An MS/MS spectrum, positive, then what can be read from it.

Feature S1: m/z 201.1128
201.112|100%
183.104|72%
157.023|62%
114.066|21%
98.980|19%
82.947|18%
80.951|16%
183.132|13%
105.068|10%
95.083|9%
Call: Unknown. Elutes at 22 s.

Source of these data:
Sample origin: Mus musculus
Sample: health: muscular dystrophy model; method: positive mode; material: tibialis anterior skeletal muscle; genotype: mdx/mTR mutant
Dataset: Metabolomics Workbench ST000753 - GNPS - Comparison of the metabolome and lipidome of wild type and mdx/mTR mice
